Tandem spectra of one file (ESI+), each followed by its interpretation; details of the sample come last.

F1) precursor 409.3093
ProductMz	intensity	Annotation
55.0546	180	C4H7+
67.0544	202	C5H7+
69.0700	272	C5H9+
81.0699	438	C6H9+
93.0699	204	C7H9+
95.0856	363	C7H11+
105.0699	205	C8H9+
107.0856	206	C8H11+
109.1012	309	C8H13+
112.9998	851
151.0754	999	C9H11O2+
169.0260	597
191.1068	299	C12H15O2+
409.3085	708	C28H41O2+ precursor
Annotation: Best ion formula, uncertain: C28H41O2+. A better scan would help confirm this. RT 3.2 min.

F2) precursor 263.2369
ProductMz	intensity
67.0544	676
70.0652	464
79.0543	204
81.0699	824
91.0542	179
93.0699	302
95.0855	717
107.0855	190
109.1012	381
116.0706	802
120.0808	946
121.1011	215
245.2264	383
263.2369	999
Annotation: Neutral losses: H2O to 245.2264. By mass alone: 121.1011 C9H13+, 109.1012 C8H13+, 107.0855 C8H11+, 95.0855 C7H11+, 93.0699 C7H9+, 91.0542 C7H7+, 81.0699 C6H9+, 79.0543 C6H7+, 67.0544 C5H7+. Often a marker: 91.0542 (benzyl or tropylium); isomers are possible. Formula: undetermined. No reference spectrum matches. RT 3.2 min.

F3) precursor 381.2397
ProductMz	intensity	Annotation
55.0546	76	C4H7+
57.0338	112	C3H5O+
57.0702	81	C4H9+
59.0494	76	C3H7O+
69.0700	134	C5H9+
71.0856	51	C5H11+
72.0808	106
81.0699	77	C6H9+
83.0855	95	C6H11+
95.0856	65	C7H11+
97.1012	84	C7H13+
112.9998	999	CH6O4P+
169.0260	721	C4H10O5P+
363.2993	63
Annotation: Best ion formula, uncertain: C18H38O6P+. This ion alone may not settle the call. RT 3.2 min.

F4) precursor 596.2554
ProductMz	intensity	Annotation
55.0546	114	C4H7+
81.0699	128	C6H9+
105.0699	109	C8H9+
126.0219	509	C2H8NO3S+
157.1011	109	C12H13+
180.1019	999	C10H14NO2+
181.1053	424
209.1324	145	C16H17+
303.1700	207
304.1738	220	C18H26NOS+
319.2418	112	C24H31+
337.2523	303	C24H33O+
462.2671	762
480.2752	116
Annotation: [M+H]+ of C26H45NO10S2; a weak lead is 3-Sulfocholyltaurine, CC(CCC(=O)NCCS(=O)(=O)O)C1CCC2C3C(O)CC4CC(OS(=O)(=O)O)CCC4(C)C3CC(O)C12C or something close to it. RT 3.3 min.
Chance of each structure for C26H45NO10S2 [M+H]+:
3-Sulfocholyltaurine, CC(CCC(=O)NCCS(=O)(=O)O)C1CCC2C3C(O)CC4CC(OS(=O)(=O)O)CCC4(C)C3CC(O)C12C: 0.16
CC(CCC(=O)NCCS(=O)(=O)O)C1CCC2C3C(OS(=O)(=O)O)CC4CC(O)CCC4(C)C3CC(O)C12C: 0.10
CC(CCC(=O)NCCS(=O)(=O)O)C1CCC2C3C(OS(=O)(=O)O)C(O)C4CC(O)CCC4(C)C3CCC12C: 0.04
none of these: 0.70

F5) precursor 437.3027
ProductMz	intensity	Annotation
55.0546	95	C4H7+
57.0338	89	C3H5O+
57.0702	84	C4H9+
67.0544	74	C5H7+
69.0700	149	C5H9+
81.0699	130	C6H9+
83.0855	101	C6H11+
93.0700	62	C7H9+
95.0855	117	C7H11+
97.1012	99	C7H13+
109.1013	79	C8H13+
112.9998	999	CH6O4P+
165.0911	82	C10H13O2+
169.0260	719	C4H10O5P+
Annotation: Ion C22H46O6P+, likely [M+H]+ of C22H45O6P; structure open. RT 3.3 min.
Chance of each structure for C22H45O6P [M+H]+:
CCCCCCCCC=CCCCCCCCCOCC(O)COP(=O)(O)OC (in silico): 0.18
none of these: 0.82

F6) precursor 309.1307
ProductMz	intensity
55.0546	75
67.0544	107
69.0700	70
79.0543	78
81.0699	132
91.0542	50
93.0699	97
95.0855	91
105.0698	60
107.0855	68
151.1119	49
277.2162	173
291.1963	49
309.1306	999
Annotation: By mass alone: 151.1119 C10H15O+, 107.0855 C8H11+, 105.0698 C8H9+, 95.0855 C7H11+, 93.0699 C7H9+, 91.0542 C7H7+, 81.0699 C6H9+, 79.0543 C6H7+, 69.0700 C5H9+, 67.0544 C5H7+, 55.0546 C4H7+. Often a marker: 91.0542 (benzyl or tropylium); isomers are possible. Formula: undetermined. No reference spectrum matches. RT 3.3 min.

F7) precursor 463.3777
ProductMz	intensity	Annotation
55.0546	196	C4H7+
67.0544	196	C5H7+
69.0700	243	C5H9+
81.0700	271	C6H9+
95.0856	280	C7H11+
112.9998	206
119.0856	206	C9H11+
126.0219	743
165.0911	999	C10H13O2+
166.0944	240
320.2453	210
338.2558	521
427.3557	376
445.3651	298
Annotation: Ion C29H51O4+, likely [M+H]+ of C29H50O4; structure open. RT 3.3 min.
Chance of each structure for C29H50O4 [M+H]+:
Cc1c(C)c2c(c(C)c1O)CCC(C)(CCCC(C)CCCC(C)(O)CCCC(C)(C)O)O2: 0.43
CC1=C(C)C(=O)C(CCC(C)(O)CCCC(C)CCCC(C)CCCC(C)CO)=C(C)C1=O: 0.07
Cc1c(C)c2c(c(C)c1O)CCC(C)(CCCC(C)CC(O)CC(C)CCCC(C)(C)O)O2: 0.07
none of these: 0.43

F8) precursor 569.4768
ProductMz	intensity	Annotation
55.0546	669	C4H7+
67.0544	578	C5H7+
69.0700	999	C5H9+
81.0699	882	C6H9+
83.0855	684	C6H11+
93.0699	410	C7H9+
95.0855	897	C7H11+
97.1012	681	C7H13+
109.1012	408	C8H13+
121.1012	463	C9H13+
235.2056	453	C16H27O+
253.2162	660	C16H29O2+
263.2370	354	C18H31O+
281.2474	484	C18H33O2+
Annotation: Ion C34H65O6+, likely [M+H]+ of C34H64O6; structure open. RT 3.3 min.

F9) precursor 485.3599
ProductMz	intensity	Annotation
55.0546	17	C4H7+
57.0703	21	C4H9+
67.0543	20	C5H7+
69.0700	18	C5H9+
81.0700	26	C6H9+
91.0542	117	C7H7+
93.0700	19	C7H9+
95.0855	24	C7H11+
105.0698	30	C8H9+
107.0855	14	C8H11+
133.1012	280	C10H13+
149.0961	15	C10H13O+
313.2734	56	C19H37O3+
485.3604	999	C29H50NaO4+ precursor
Annotation: Ion C29H50NaO4+, likely [M+Na]+ of C29H50O4; structure open. This ion alone may not settle the call. RT 3.3 min.

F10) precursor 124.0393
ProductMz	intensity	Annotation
68.0494	6	C4H6N+ (C2O2 lost)
78.0338	14	C5H4N+ (CH2O2 lost)
80.0495	92	C5H6N+ (CO2 lost)
81.0448	5
81.0529	11
83.0604	62
96.0444	128	C5H6NO+ (CO lost)
96.0809	9
107.0604	21
112.0395	5
124.0394	999	C6H6NO2+ precursor
Annotation: [M+H]+ of C6H5NO2; a weak lead is nicotinic acid, O=C(O)c1cccnc1 or something close to it. RT 3.3 min.
Chance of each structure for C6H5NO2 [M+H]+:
nicotinic acid, O=C(O)c1cccnc1: 0.43
none of these: 0.57

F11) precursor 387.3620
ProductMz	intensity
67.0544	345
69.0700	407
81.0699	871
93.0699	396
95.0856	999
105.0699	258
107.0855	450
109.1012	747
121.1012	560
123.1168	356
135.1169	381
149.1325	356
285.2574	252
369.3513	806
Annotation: Neutral losses: H2O to 369.3513. By mass alone: 149.1325 C11H17+, 135.1169 C10H15+, 123.1168 C9H15+, 121.1012 C9H13+, 109.1012 C8H13+, 107.0855 C8H11+, 105.0699 C8H9+, 95.0856 C7H11+, 93.0699 C7H9+, 81.0699 C6H9+, 69.0700 C5H9+, 67.0544 C5H7+. Formula: undetermined. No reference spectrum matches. RT 3.3 min.

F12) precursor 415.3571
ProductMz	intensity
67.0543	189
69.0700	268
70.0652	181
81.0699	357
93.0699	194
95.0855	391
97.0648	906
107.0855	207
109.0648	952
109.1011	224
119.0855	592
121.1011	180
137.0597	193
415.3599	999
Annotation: By mass alone: 137.0597 C8H9O2+, 121.1011 C9H13+, 119.0855 C9H11+, 109.1011 C8H13+, 109.0648 C7H9O+, 107.0855 C8H11+, 97.0648 C6H9O+, 95.0855 C7H11+, 93.0699 C7H9+, 81.0699 C6H9+, 70.0652 C4H8N+, 69.0700 C5H9+, 67.0543 C5H7+. Often a marker: 70.0652 (proline immonium); isomers are possible. Formula: undetermined. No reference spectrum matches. RT 3.3 min.

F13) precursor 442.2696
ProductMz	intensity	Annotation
72.0808	656	C4H10N+
81.0700	96	C6H9+
85.0284	280	C4H5O2+
95.0855	93	C7H11+
97.0648	90	C6H9O+
107.0492	776	C7H7O+
109.0649	85	C7H9O+
149.0598	94	C9H9O2+
177.0549	151	C10H9O3+
178.0581	116
205.1341	209	C12H17N2O+
206.1176	955	C12H16NO2+
401.3408	125
442.2691	999	C25H36N3O4+ precursor
Annotation: Best ion formula, uncertain: C25H36N3O4+. RT 3.4 min.
Chance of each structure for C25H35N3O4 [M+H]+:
NCCCCN(CCCNC(=O)CCc1ccc(O)cc1)C(=O)CCc1ccc(O)cc1 (in silico): 0.08
O=C(CCc1ccc(O)cc1)NCCCCNCCCNC(=O)CCc1ccc(O)cc1 (in silico): 0.05
none of these: 0.87

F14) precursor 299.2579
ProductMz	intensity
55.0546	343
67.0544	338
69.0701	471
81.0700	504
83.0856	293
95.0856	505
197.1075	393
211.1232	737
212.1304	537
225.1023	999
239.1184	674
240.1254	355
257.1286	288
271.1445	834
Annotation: By mass alone: 95.0856 C7H11+, 83.0856 C6H11+, 81.0700 C6H9+, 69.0701 C5H9+, 67.0544 C5H7+, 55.0546 C4H7+. Formula: undetermined. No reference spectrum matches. RT 3.4 min.

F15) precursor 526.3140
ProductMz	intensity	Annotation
57.0702	293	C4H9+
60.0447	139	C2H6NO+
67.0544	64	C5H7+
71.0856	189	C5H11+
81.0699	96	C6H9+
85.1012	103	C6H13+
88.0393	712	C3H6NO2+
95.0855	135	C7H11+
98.9842	344	H4O4P+
106.0499	309	C3H8NO3+
155.0103	264	C3H8O5P+
341.3049	999	C21H41O3+
354.3000	93	C21H40NO3+
421.2713	235	C21H42O6P+
Annotation: Tentatively the lipid LPS 18:0 (C24H48NO9P, [M+H]+). RT 3.4 min.

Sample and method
Source: Mus musculus
MS platform: Q Exactive
Study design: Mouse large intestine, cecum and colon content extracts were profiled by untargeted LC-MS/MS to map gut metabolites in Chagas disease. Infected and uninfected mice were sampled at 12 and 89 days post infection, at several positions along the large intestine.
Material: colon contents
Method: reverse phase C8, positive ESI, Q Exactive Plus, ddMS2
Time: 89 days post infection
Treatment: Trypanosoma cruzi infection
Data set: Mice GIMap Large-Intestine Positive
MassIVE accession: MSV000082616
